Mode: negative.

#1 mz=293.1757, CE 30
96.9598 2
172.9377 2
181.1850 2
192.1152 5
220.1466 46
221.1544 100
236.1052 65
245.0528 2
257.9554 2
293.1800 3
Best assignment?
Formula candidates: C17H25O4- 0.90. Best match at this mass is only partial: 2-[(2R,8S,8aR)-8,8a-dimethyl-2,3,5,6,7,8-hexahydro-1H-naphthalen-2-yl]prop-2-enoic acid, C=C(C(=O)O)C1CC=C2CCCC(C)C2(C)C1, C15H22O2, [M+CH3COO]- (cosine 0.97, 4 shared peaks). Retention time: 3.9 min.

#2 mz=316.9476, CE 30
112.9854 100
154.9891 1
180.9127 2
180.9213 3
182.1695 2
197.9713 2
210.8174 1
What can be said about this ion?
Likely inorganic or metal-containing ion. Retention time: 3.9 min.

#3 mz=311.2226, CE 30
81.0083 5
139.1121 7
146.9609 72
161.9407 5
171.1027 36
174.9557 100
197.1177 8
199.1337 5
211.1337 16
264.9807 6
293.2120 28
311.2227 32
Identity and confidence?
Ion formula probably C18H31O4-. Some main peaks are unassigned, so the spectrum may be mixed. Retention time: 3.9 min.

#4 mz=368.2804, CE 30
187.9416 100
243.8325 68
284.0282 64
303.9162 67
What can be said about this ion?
Ion formula probably C21H38NO4-. Some main peaks are unassigned, so the spectrum may be mixed. Retention time: 3.9 min.

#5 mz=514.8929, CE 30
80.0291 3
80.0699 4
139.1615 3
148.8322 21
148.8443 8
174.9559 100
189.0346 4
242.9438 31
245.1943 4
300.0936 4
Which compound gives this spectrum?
Likely inorganic or metal-containing ion. Retention time: 3.9 min.

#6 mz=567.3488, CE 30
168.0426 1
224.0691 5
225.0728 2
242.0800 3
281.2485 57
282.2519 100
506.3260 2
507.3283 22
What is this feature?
Ion formula C27H53NO9P-; adduct and structure open. What was isolated is the M+1 isotope of that ion. Retention time: 3.9 min.

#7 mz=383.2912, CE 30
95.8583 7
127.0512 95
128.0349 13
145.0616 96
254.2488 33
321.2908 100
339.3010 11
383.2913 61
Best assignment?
Likely Gln-C16:0, CCCCCCCCCCCCCCCC(=O)NC(CCC(N)=O)C(=O)O or a close isomer (C21H40N2O4, [M-H]-). Retention time: 3.9 min.
Peaks: 127.0512 = C5H7N2O2-; 128.0349 = C5H6NO3-; 145.0616 = C5H9N2O3-; 254.2488 = C16H32NO- (C5H7NO3 lost); 321.2908 = C20H37N2O- (CH2O3 lost); 339.3010 = C20H39N2O2- (CO2 lost); 383.2913 = C21H39N2O4- (precursor)
Chance of each structure for C21H40N2O4 [M-H]-: Gln-C16:0, CCCCCCCCCCCCCCCC(=O)NC(CCC(N)=O)C(=O)O (0.86); something else (0.14)

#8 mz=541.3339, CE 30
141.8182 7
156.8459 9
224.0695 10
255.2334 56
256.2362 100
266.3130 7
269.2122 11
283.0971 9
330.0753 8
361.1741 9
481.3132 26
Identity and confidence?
Ion formula C25H51NO9P-; adduct and structure open. What was isolated is the M+1 isotope of that ion. Retention time: 3.9 min.

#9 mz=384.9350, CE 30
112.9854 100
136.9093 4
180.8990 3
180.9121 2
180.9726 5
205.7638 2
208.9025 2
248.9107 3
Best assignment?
Likely salt cluster ion: C6O6F9Na2-. Retention time: 4.0 min.

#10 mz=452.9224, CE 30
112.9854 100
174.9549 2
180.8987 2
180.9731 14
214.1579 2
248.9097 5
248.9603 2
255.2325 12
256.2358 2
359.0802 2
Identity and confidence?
Likely inorganic or metal-containing ion. Retention time: 4.0 min.

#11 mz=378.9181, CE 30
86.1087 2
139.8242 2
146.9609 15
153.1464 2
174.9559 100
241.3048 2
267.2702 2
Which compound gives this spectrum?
Likely inorganic or metal-containing ion. Retention time: 4.0 min.

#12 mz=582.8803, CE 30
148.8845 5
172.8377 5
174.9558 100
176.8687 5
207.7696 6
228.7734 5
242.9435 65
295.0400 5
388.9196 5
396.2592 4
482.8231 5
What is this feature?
Likely inorganic or metal-containing ion. This scan alone may not settle the call. Retention time: 4.0 min.

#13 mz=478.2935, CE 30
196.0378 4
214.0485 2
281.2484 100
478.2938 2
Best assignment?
A weak lead: LPE 18:1, C23H46NO7P, [M-H]-. Retention time: 4.0 min.
Peaks: 196.0378 = C5H11NO5P-; 281.2484 = C18H33O2- (C5H12NO5P lost); 478.2938 = C23H45NO7P- (precursor)

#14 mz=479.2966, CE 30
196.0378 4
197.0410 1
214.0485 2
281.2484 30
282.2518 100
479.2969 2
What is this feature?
Ion formula C23H45NO7P-; adduct and structure open. What was isolated is the M+1 isotope of that ion. Retention time: 4.0 min.

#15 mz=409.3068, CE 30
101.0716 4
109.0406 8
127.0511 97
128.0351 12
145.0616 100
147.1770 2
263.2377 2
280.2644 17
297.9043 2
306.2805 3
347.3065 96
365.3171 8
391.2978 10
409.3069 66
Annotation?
A weak lead: FA 18:1 amide of glutamine, C23H42N2O4, [M-H]-. Retention time: 4.0 min.
Peaks: 101.0716 = C4H9N2O-; 109.0406 = C5H5N2O-; 127.0511 = C5H7N2O2-; 128.0351 = C5H6NO3-; 145.0616 = C5H9N2O3-; 280.2644 = C18H34NO- (C5H7NO3 lost); 347.3065 = C22H39N2O- (CH2O3 lost); 365.3171 = C22H41N2O2- (CO2 lost); 391.2978 = C23H39N2O3- (H2O lost); 409.3069 = C23H41N2O4- (precursor)

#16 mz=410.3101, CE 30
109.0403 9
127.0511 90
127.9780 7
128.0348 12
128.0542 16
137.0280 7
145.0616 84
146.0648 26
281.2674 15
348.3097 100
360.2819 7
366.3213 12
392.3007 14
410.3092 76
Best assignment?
Ion formula C23H41N2O4-; adduct and structure open. What was isolated is the M+1 isotope of that ion. Retention time: 4.0 min.

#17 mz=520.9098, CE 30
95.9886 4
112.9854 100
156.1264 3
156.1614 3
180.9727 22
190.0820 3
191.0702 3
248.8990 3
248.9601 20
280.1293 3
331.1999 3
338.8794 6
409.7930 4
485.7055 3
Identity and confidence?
Likely inorganic or metal-containing ion. Retention time: 4.0 min.

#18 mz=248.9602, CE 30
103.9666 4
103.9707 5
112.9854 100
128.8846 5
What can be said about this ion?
Likely inorganic or metal-containing ion. Retention time: 4.0 min.

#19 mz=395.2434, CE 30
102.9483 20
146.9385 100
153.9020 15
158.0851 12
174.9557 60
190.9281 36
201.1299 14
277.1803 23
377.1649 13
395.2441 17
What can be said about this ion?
Ion formula probably C22H35O6-. This scan alone may not settle the call. Some main peaks are unassigned, so the spectrum may be mixed. Retention time: 4.0 min.

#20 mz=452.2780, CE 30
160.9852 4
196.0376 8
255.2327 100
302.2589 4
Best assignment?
Probably LPE 16:0, C21H44NO7P, as [M-H]-. Retention time: 4.0 min.
Peaks: 196.0376 = C5H11NO5P-; 255.2327 = C16H31O2- (C5H12NO5P lost)

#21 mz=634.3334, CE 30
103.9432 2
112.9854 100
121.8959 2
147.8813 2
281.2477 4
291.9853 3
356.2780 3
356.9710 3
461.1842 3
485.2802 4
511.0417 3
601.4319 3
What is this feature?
Ion formula probably C28H54NNaO11P-. Another ion of the same compound would help confirm this. Retention time: 4.0 min.
Peaks: 112.9854 = C2H2NaO4-

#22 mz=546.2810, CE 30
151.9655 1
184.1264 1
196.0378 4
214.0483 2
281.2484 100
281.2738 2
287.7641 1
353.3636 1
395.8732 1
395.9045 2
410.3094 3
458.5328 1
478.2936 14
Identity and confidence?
Probably LPE 18:1, C23H46NO7P, as [M-H+HCOONa]-. Another ion of the same compound would help confirm this. Retention time: 4.0 min.
Peaks: 281.2484 = C18H33O2-

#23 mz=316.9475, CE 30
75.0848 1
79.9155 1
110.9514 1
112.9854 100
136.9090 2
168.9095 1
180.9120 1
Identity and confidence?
Likely inorganic or metal-containing ion. Retention time: 4.0 min.

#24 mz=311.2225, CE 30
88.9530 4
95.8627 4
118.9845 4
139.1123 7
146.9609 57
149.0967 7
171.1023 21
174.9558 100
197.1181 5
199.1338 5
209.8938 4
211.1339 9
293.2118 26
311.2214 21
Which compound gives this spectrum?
Ion formula probably C18H31O4-. Some main peaks are unassigned, so the spectrum may be mixed. Retention time: 4.0 min.

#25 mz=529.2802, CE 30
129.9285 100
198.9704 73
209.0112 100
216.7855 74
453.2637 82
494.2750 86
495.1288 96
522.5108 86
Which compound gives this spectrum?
Ion formula probably C30H41O8-. Some main peaks are unassigned, so the spectrum may be mixed. Retention time: 4.0 min.

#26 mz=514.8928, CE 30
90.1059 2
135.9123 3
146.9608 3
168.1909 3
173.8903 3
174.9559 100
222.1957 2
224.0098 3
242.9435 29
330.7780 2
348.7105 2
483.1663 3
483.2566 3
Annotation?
Likely inorganic or metal-containing ion. This scan alone may not settle the call. Retention time: 4.0 min.

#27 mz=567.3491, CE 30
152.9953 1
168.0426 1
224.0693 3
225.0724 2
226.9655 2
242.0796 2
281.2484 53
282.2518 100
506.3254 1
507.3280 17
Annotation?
Ion formula C27H53NO9P-; adduct and structure open. What was isolated is the M+1 isotope of that ion. Retention time: 4.0 min.

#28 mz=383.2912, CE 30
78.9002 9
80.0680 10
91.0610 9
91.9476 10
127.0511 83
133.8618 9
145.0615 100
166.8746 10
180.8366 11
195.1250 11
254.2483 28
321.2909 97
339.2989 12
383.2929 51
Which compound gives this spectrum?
Likely Gln-C16:0, CCCCCCCCCCCCCCCC(=O)NC(CCC(N)=O)C(=O)O or a close isomer (C21H40N2O4, [M-H]-). Likely class: Carboxylic acids and derivatives. Retention time: 4.1 min.
Peaks: 127.0511 = C5H7N2O2-; 145.0615 = C5H9N2O3-; 254.2483 = C16H32NO- (C5H7NO3 lost); 321.2909 = C20H37N2O- (CH2O3 lost); 383.2929 = C21H39N2O4- (precursor)
Chance of each structure for C21H40N2O4 [M-H]-: Gln-C16:0, CCCCCCCCCCCCCCCC(=O)NC(CCC(N)=O)C(=O)O (0.83); something else (0.17)

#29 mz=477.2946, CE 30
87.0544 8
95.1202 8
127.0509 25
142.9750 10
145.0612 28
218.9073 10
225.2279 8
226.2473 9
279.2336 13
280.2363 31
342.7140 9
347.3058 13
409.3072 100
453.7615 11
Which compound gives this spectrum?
No confident formula. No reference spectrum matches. Retention time: 4.1 min.

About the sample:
Species: Helicoverpa armigera
Instrument: Thermo Fusion Tribrid Orbitrap
Time: early response (0.5-6 h)
Method: negative mode
Material: whole larvae
Medium: artificial diet
Treatment: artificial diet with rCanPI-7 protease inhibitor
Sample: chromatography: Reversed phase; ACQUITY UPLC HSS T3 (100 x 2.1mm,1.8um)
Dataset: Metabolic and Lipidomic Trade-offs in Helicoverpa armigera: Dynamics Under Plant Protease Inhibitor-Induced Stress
